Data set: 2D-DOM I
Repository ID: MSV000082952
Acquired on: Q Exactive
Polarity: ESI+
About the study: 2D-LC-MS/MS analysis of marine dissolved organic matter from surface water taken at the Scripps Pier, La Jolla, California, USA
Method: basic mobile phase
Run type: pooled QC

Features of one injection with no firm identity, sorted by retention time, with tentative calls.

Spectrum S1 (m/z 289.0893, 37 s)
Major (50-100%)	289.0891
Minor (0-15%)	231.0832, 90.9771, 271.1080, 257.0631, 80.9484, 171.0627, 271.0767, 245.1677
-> Ion formula probably C10H18NaO8+.

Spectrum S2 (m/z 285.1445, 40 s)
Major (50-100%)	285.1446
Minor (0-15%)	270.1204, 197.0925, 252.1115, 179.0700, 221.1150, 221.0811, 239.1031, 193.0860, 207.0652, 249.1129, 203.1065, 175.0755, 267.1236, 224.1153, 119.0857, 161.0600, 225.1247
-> The ion is C13H21N2O5+. Class: Carboxylic acids and derivatives. This scan alone may not settle the call. Estimated probability 0.95.
Peak assignments: 285.1446: precursor | 252.1115: C12H16N2O4+• | 239.1031: C11H15N2O4+ (C2H6O lost) | 225.1247: C11H17N2O3+ (C2H4O2 lost) | 224.1153: C11H16N2O3+• | 221.0811: C12H13O4+ (CH8N2O lost) | 207.0652: C11H11O4+ (C2H10N2O lost) | 197.0925: C9H13N2O3+ (C4H8O2 lost) | 193.0860: C11H13O3+ (C2H8N2O2 lost) | 179.0700: C10H11O3+ | 175.0755: C11H11O2+ | 161.0600: C10H9O2+ | 119.0857: C9H11+

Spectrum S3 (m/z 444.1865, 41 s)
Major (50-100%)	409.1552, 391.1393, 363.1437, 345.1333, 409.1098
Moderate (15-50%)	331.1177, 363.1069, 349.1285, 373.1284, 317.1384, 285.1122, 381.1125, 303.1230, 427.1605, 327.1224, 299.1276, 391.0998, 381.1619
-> Likely formula C20H26O10 ([M+NH4]+, ion C20H30NO10+). Estimated probability 0.96.
Peak assignments: 427.1605: C20H27O10+ (NH3 lost) | 391.1393: C20H23O8+ (2 H2O + NH3 lost) | 373.1284: C20H21O7+ (H9NO3 lost) | 363.1437: C19H23O7+ (CH7NO3 lost) | 349.1285: C18H21O7+ (C2H9NO3 lost) | 345.1333: C19H21O6+ (CH9NO4 lost) | 331.1177: C18H19O6+ | 317.1384: C18H21O5+ | 303.1230: C17H19O5+ | 299.1276: C18H19O4+ | 285.1122: C17H17O4+

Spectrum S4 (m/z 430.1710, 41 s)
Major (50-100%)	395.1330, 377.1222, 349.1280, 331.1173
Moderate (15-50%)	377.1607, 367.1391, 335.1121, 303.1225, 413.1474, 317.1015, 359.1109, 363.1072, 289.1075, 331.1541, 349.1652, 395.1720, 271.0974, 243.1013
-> Likely formula C19H24O10 ([M+NH4]+, ion C19H28NO10+).

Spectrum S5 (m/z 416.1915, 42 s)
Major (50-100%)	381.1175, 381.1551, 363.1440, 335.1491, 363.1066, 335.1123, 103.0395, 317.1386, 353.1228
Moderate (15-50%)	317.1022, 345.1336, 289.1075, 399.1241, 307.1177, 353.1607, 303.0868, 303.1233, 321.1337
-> Likely formula C19H26O9 ([M+NH4]+, ion C19H30NO9+). Estimated probability 0.97.
Peak assignments: 381.1551: C19H25O8+ (H2O + NH3 lost) | 363.1440: C19H23O7+ (2 H2O + NH3 lost) | 353.1607: C18H25O7+ (CH5NO2 lost) | 353.1228: C17H21O8+ (C2H9NO lost) | 345.1336: C19H21O6+ (H9NO3 lost) | 335.1491: C18H23O6+ (CH7NO3 lost) | 335.1123: C17H19O7+ (C2H11NO2 lost) | 321.1337: C17H21O6+ (C2H9NO3 lost) | 317.1386: C18H21O5+ (CH9NO4 lost) | 317.1022: C17H17O6+ (C2H13NO3 lost) | 307.1177: C16H19O6+ | 303.1233: C17H19O5+ | 303.0868: C16H15O6+ | 289.1075: C16H17O5+ | 103.0395: C4H7O3+

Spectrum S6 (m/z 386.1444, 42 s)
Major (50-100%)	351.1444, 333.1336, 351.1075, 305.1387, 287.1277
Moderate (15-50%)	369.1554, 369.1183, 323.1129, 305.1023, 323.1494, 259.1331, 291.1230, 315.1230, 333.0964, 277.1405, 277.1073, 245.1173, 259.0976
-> Likely formula C17H20O9 ([M+NH4]+, ion C17H24NO9+). Estimated probability 0.93.
Peak assignments: 369.1183: C17H21O9+ (NH3 lost) | 351.1075: C17H19O8+ (H2O + NH3 lost) | 323.1129: C16H19O7+ (CH5NO2 lost) | 305.1023: C16H17O6+ (CH7NO3 lost) | 291.1230: C16H19O5+ (CH5NO4 lost) | 277.1073: C15H17O5+ | 259.1331: C16H19O3+ | 259.0976: C15H15O4+ | 245.1173: C15H17O3+

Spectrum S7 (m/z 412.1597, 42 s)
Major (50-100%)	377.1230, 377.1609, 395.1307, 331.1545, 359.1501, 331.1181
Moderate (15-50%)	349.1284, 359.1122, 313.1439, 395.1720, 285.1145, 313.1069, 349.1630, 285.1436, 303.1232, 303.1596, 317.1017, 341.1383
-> Likely formula C19H22O9 ([M+NH4]+, ion C19H26NO9+). Estimated probability 0.90.
Peak assignments: 377.1230: C19H21O8+ (H2O + NH3 lost) | 359.1122: C19H19O7+ (2 H2O + NH3 lost) | 349.1284: C18H21O7+ (CH5NO2 lost) | 331.1181: C18H19O6+ (CH7NO3 lost) | 317.1017: C17H17O6+ (C2H9NO3 lost) | 313.1069: C18H17O5+ (CH9NO4 lost) | 303.1596: C18H23O4+ | 303.1232: C17H19O5+

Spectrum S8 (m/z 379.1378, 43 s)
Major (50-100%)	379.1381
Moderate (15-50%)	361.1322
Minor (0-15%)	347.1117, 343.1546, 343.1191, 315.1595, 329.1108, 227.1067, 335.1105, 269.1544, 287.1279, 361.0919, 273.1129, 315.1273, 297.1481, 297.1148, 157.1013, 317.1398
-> Losses from the precursor: CH4O to 347.1117. By mass alone: 157.1013 C12H13+.

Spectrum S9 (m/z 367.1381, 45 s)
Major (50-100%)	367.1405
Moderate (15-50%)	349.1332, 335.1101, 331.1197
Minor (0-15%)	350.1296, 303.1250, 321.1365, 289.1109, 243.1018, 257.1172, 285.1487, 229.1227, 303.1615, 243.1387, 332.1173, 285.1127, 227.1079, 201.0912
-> Ion formula probably C18H23O8+. May be an in-source fragment.

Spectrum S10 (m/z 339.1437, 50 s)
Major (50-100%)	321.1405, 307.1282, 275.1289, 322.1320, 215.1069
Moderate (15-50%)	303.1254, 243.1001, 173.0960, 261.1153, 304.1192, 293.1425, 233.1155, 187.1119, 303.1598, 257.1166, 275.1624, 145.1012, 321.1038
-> Likely formula C17H22O7 ([M+H]+, ion C17H23O7+).

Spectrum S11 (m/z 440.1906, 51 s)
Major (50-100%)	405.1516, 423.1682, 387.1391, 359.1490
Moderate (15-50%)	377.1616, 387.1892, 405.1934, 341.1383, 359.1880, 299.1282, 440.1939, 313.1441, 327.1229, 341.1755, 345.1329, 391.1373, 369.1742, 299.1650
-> The ion is C21H30NO9+.

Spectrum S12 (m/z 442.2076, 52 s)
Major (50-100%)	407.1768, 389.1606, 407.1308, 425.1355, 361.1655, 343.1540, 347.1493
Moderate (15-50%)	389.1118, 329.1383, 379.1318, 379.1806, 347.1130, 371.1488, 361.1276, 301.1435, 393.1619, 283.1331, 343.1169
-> Likely formula C21H28O9 ([M+NH4]+, ion C21H32NO9+). Estimated probability 0.88.
Peak assignments: 389.1606: C21H25O7+ (2 H2O + NH3 lost) | 371.1488: C21H23O6+ (H9NO3 lost) | 361.1655: C20H25O6+ (CH7NO3 lost) | 347.1493: C19H23O6+ (C2H9NO3 lost) | 347.1130: C18H19O7+ (C3H13NO2 lost) | 343.1540: C20H23O5+ (CH9NO4 lost) | 329.1383: C19H21O5+ | 301.1435: C18H21O4+ | 283.1331: C18H19O3+

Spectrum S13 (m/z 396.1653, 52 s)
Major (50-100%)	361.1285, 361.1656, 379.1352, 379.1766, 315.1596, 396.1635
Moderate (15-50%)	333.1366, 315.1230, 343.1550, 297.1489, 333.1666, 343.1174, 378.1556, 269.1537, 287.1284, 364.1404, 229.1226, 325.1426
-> Losses from the precursor: H2O to 378.1556, CH4O to 364.1404, H2O + NH3 to 361.1285.

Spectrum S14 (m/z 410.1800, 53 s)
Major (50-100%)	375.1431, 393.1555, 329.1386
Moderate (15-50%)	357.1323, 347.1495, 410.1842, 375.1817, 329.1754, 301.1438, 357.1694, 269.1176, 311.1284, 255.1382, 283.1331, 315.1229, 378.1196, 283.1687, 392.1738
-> Likely formula C20H24O8 ([M+NH4]+, ion C20H28NO8+). Estimated probability 0.96.
Peak assignments: 410.1842: precursor | 393.1555: C20H25O8+ (NH3 lost) | 347.1495: C19H23O6+ (CH5NO2 lost) | 329.1386: C19H21O5+ (CH7NO3 lost) | 315.1229: C18H19O5+ (C2H9NO3 lost) | 311.1284: C19H19O4+ (CH9NO4 lost) | 301.1438: C18H21O4+ | 283.1331: C18H19O3+ | 269.1176: C17H17O3+ | 255.1382: C17H19O2+

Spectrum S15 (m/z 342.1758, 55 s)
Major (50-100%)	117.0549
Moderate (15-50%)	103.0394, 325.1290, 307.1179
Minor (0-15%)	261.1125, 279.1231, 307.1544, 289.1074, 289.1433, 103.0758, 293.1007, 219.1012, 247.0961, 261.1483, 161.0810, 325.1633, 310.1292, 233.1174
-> [M+NH4]+ of C13H24O9; a weak lead is COC(=O)COCCOCCOCCOCCOCC(=O)O or something close to it. Class: Carboxylic acids and derivatives. Estimated probability 0.50.
Candidates for C13H24O9 [M+NH4]+, with the chance of each: COC(=O)COCCOCCOCCOCCOCC(=O)O (0.24) | none of these (0.76)
Peak assignments: 161.0810: C7H13O4+ | 117.0549: C5H9O3+ | 103.0758: C5H11O2+ | 103.0394: C4H7O3+
